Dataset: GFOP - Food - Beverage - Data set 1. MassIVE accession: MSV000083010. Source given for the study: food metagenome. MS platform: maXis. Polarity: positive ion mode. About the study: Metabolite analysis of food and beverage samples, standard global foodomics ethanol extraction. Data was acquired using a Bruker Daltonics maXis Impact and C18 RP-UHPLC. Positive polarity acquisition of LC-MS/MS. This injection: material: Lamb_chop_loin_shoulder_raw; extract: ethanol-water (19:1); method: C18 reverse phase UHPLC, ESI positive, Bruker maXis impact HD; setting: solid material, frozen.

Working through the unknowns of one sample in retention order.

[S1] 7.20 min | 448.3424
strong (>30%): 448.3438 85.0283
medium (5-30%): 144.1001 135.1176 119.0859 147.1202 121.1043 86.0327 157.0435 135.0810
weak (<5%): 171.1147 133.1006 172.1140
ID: Composition C27H46NO4+; not identified further. Likely class: Fatty Acyls. A better scan would help confirm this.

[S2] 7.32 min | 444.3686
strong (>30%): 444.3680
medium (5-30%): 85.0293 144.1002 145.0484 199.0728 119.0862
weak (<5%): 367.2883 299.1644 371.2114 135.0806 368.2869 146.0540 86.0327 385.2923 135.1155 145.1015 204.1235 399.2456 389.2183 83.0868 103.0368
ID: Composition C25H50NO5+; not identified further. A better scan would help confirm this.

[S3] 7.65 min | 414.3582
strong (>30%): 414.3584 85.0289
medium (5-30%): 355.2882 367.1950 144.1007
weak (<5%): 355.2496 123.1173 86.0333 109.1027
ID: Composition C24H48NO4+; not identified further. Likely class: Fatty Acyls. A better scan would help confirm this.

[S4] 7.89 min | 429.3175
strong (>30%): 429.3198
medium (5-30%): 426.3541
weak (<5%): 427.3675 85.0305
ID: Ion formula probably C22H46NaO6+. This ion alone may not settle the call.

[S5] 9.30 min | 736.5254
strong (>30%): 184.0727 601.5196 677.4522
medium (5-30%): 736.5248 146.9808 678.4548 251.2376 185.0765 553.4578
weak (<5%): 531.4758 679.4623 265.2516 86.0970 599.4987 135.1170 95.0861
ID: Probably PC O-34:6, C42H74NO7P, as [M+H]+.

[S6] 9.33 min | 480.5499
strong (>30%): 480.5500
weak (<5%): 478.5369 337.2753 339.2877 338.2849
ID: Ion formula probably C33H70N+.

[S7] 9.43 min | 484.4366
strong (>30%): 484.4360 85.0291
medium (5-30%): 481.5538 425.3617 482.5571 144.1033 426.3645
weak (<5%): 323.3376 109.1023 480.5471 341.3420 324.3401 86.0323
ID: Composition C29H58NO4+; not identified further. Likely class: Fatty Acyls. A better scan would help confirm this.

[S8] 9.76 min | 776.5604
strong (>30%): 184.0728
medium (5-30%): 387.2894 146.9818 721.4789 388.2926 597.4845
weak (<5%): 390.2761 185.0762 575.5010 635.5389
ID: Ion formula probably C45H79NO7P+.
